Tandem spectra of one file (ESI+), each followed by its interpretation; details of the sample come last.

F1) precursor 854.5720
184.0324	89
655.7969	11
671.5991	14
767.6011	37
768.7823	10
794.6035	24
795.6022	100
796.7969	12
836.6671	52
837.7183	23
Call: Best ion formula, uncertain: C43H85NO13P+. A better scan would help confirm this. Eluted at 49.5 min.

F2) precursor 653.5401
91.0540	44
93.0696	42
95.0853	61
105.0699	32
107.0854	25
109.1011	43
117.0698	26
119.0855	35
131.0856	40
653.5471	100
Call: Fragments with one fitting formula: 131.0856 C10H11+, 119.0855 C9H11+, 117.0698 C9H9+, 109.1011 C8H13+, 107.0854 C8H11+, 105.0699 C8H9+, 95.0853 C7H11+, 93.0696 C7H9+, 91.0540 C7H7+. No confident formula. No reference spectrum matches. Eluted at 49.7 min.

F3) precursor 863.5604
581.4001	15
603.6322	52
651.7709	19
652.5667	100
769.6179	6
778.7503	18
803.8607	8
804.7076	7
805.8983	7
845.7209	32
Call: Ion formula C45H84O13P+; adduct and structure open. This ion alone may not settle the call. Eluted at 49.7 min.

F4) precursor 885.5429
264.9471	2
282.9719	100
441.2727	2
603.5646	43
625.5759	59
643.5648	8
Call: C45H83NaO13P+; most likely C45H83O13P as [M+Na]+. No structure assigned. A better scan would help confirm this. Eluted at 49.7 min.
Fragment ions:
- 625.5759 C39H77O5+

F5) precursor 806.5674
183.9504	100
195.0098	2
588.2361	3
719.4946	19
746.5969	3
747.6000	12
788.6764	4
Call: Best ion formula, uncertain: C46H81NO8P+. A better scan would help confirm this. Much of the strong signal is not assigned to this ion. Eluted at 49.8 min.

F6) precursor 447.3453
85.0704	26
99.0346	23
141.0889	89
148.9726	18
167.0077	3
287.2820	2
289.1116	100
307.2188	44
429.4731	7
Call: Best ion formula, uncertain: C28H47O4+. Much of the strong signal is not assigned to this ion. Eluted at 49.8 min.

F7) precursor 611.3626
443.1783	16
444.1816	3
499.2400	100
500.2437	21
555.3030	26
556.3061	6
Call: Best ion formula, uncertain: C40H52O3P+. Class: Benzene and substituted derivatives. Eluted at 49.8 min.
Fragment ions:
- 443.1783 C28H28O3P+
- 499.2400 C32H36O3P+
- 555.3030 C36H44O3P+ (C4H8 lost)
Structure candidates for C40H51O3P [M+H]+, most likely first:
- CC(C)(C)c1ccc(OP(Oc2ccc(-c3ccccc3)cc2)Oc2ccc(C(C)(C)C)cc2C(C)(C)C)c(C(C)(C)C)c1 (in silico) (0.10)
- none of these (0.90)

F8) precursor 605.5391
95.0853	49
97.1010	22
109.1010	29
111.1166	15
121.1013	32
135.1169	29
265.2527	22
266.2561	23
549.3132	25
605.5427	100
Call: Fragments with one fitting formula: 135.1169 C10H15+, 121.1013 C9H13+, 111.1166 C8H15+, 109.1010 C8H13+, 97.1010 C7H13+, 95.0853 C7H11+. Tentative formulas, best first: C41H69N2O+ (score 0.12, explains 65%). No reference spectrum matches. Eluted at 49.9 min.

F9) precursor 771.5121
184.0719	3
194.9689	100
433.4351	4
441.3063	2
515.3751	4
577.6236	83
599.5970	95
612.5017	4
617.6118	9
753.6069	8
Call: Best ion formula, uncertain: C40H77NaO10P+. This ion alone may not settle the call. Much of the strong signal is not assigned to this ion. Eluted at 50.0 min.

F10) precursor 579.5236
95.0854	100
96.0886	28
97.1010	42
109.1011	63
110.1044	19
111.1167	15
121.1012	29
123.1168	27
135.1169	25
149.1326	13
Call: Fragments with one fitting formula: 149.1326 C11H17+, 135.1169 C10H15+, 123.1168 C9H15+, 121.1012 C9H13+, 111.1167 C8H15+, 109.1011 C8H13+, 97.1010 C7H13+, 95.0854 C7H11+. Tentative formulas, best first: C39H67N2O+ (score 0.12, explains 72%). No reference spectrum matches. Eluted at 50.0 min.

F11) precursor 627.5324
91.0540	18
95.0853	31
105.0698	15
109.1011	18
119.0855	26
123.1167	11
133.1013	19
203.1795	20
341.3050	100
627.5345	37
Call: Best ion formula, uncertain: C41H71O4+. Eluted at 50.0 min.
Fragment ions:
- 91.0540 C7H7+
- 95.0853 C7H11+
- 105.0698 C8H9+
- 109.1011 C8H13+
- 119.0855 C9H11+
- 123.1167 C9H15+
- 133.1013 C10H13+
- 203.1795 C15H23+
- 341.3050 C21H41O3+
- 627.5345 precursor

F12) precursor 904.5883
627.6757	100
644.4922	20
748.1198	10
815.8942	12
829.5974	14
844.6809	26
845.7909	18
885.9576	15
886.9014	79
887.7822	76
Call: Best ion formula, uncertain: C47H87NO13P+. Much of the strong signal is not assigned to this ion. Eluted at 50.1 min.

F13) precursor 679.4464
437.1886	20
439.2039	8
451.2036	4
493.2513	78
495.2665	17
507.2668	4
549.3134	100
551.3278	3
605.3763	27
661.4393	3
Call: Tentative formulas, best first: C42H64O5P+ (score 0.43, explains 100%); C32H63N4O11+ (score 0.08, explains 100%). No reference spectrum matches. Eluted at 50.1 min.

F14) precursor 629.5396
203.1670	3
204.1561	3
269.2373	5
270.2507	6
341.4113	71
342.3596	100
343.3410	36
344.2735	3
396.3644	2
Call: Best ion formula, uncertain: C41H71O4+. What was isolated is the M+2 isotope of that ion. Eluted at 50.1 min.

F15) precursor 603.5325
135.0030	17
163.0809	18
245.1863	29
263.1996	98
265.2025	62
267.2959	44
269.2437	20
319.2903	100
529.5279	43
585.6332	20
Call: Best ion formula, uncertain: C39H71O4+. Much of the strong signal is not assigned to this ion. Eluted at 50.3 min.

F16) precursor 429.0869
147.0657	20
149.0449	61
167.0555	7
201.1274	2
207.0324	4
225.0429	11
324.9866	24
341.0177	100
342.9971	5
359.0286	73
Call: Likely siloxane background ion. Eluted at 50.4 min.

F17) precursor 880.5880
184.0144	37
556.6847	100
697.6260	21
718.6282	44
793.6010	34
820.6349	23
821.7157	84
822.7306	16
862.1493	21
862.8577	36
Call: Best ion formula, uncertain: C45H87NO13P+. Much of the strong signal is not assigned to this ion. Eluted at 50.5 min.

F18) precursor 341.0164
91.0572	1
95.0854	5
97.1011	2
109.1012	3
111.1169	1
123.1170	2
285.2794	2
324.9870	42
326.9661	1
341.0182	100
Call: Fragments with one fitting formula: 109.1012 C8H13+, 97.1011 C7H13+, 95.0854 C7H11+. Tentative formulas, best first: C10H15O9P2+ (score 0.13, explains 73%). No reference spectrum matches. Eluted at 50.5 min.

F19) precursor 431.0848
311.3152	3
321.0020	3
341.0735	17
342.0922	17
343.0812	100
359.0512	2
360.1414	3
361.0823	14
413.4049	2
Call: Tentative formulas, best first: C15H19N4O9S+ (score 0.63, explains 74%). Top candidate: [M+H]+ of C15H18N4O9S. If C15H19N4O9S+: assigned ions: 361.0823 C12H17N4O7S+, 342.0922 C13H16N3O8+, 341.0735 C12H13N4O8+. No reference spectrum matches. Eluted at 50.6 min.

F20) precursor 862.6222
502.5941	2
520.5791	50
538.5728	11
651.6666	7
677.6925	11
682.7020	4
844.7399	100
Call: Ion formula C46H88NO13+; adduct and structure open. A better scan would help confirm this. Much of the strong signal is not assigned to this ion. Eluted at 50.7 min.

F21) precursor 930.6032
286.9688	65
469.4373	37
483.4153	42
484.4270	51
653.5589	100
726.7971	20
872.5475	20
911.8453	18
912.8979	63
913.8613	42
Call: Best ion formula, uncertain: C49H89NO13P+. Eluted at 50.7 min.
Fragment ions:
- 286.9688 C5H6NO11P+•

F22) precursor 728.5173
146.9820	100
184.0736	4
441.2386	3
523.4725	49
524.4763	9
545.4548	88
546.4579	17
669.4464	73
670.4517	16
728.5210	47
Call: C38H76NNaO8P+; most likely C38H76NO8P as [M+Na]+. No structure assigned. Class: Glycerophospholipids. Eluted at 50.8 min.
Fragment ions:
- 146.9820 C2H5NaO4P+
- 669.4464 C35H67NaO8P+ (C3H9N lost)
- 728.5210 precursor

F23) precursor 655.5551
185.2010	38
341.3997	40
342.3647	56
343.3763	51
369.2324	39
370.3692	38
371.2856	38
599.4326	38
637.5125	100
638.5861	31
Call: Best ion formula, uncertain: C43H73O4+. What was isolated is the M+2 isotope of that ion. Eluted at 50.9 min.

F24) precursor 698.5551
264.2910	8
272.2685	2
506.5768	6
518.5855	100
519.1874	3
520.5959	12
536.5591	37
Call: Ion formula C40H76NO8+; adduct and structure open. A better scan would help confirm this. Much of the strong signal is not assigned to this ion. Eluted at 50.9 min.

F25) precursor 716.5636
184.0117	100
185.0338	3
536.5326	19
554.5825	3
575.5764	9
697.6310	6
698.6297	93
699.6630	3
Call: Best ion formula, uncertain: C40H78NO9+. A better scan would help confirm this. Much of the strong signal is not assigned to this ion. Eluted at 51.0 min.

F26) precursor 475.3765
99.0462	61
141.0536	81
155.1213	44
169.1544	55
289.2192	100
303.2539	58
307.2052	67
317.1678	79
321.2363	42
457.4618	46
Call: Ion formula C30H51O4+; adduct and structure open. A better scan would help confirm this. Much of the strong signal is not assigned to this ion. Eluted at 51.1 min.

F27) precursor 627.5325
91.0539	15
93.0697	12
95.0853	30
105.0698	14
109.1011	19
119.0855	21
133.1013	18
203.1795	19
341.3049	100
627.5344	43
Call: Best ion formula, uncertain: C41H71O4+. Eluted at 51.1 min.
Fragment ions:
- 91.0539 C7H7+
- 93.0697 C7H9+
- 95.0853 C7H11+
- 105.0698 C8H9+
- 109.1011 C8H13+
- 119.0855 C9H11+
- 133.1013 C10H13+
- 203.1795 C15H23+
- 341.3049 C21H41O3+
- 627.5344 precursor

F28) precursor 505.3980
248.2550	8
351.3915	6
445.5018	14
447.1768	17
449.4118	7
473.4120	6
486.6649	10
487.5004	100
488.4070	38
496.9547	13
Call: Ion formula C30H53N2O4+; adduct and structure open. A better scan would help confirm this. Much of the strong signal is not assigned to this ion. Eluted at 51.2 min.

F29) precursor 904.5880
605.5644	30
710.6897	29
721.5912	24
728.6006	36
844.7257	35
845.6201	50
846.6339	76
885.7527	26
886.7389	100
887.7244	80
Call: Best ion formula, uncertain: C47H87NO13P+. Much of the strong signal is not assigned to this ion. Eluted at 51.2 min.

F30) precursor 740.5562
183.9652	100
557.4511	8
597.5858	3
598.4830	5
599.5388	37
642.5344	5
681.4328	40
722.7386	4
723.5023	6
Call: Best ion formula, uncertain: C42H79NO7P+. Eluted at 51.2 min.
Fragment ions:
- 183.9652 C2H3NO7P+
- 598.4830 C31H69NO7P+
- 599.5388 C40H71O3+

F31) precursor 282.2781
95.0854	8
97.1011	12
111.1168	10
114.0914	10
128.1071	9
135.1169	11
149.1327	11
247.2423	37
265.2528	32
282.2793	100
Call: A weak lead: FA 18:1 amide, C18H35NO, [M+H]+. Eluted at 51.3 min.
Fragment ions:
- 95.0854 C7H11+
- 97.1011 C7H13+
- 111.1168 C8H15+
- 114.0914 C6H12NO+
- 128.1071 C7H14NO+
- 135.1169 C10H15+
- 149.1327 C11H17+
- 247.2423 C18H31+ (H2O + NH3 lost)
- 265.2528 C18H33O+ (NH3 lost)
- 282.2793 precursor

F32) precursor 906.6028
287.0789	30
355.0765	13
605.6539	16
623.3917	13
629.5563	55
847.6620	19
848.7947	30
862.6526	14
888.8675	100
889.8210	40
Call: Best ion formula, uncertain: C47H89NO13P+. Eluted at 51.5 min.

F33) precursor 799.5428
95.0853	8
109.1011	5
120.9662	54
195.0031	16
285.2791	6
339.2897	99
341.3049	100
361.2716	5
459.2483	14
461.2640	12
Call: Best ion formula, uncertain: C42H81NaO10P+. Eluted at 51.5 min.
Fragment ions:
- 95.0853 C7H11+
- 109.1011 C8H13+
- 195.0031 C3H9NaO6P+
- 285.2791 C18H37O2+
- 339.2897 C21H39O3+
- 341.3049 C21H41O3+
- 361.2716 C21H38NaO3+
- 459.2483 C21H41NaO7P+
- 461.2640 C21H43NaO7P+

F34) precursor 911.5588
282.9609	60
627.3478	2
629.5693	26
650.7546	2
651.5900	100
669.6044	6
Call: C47H85NaO13P+; most likely C47H85O13P as [M+Na]+. No structure assigned. A better scan would help confirm this. Eluted at 51.5 min.
Fragment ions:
- 282.9609 C8H5NaO8P+

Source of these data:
Sample origin: Homo sapiens
MS platform: LTQ Orbitrap Velos
Preparation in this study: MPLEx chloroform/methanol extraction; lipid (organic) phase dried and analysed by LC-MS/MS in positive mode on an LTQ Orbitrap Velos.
Method: lipidomics, positive mode
Material: Calu-3 2B4 cells
Treatment: MERS-CoV expressing RFP infection
Time: 12 hours
Dataset: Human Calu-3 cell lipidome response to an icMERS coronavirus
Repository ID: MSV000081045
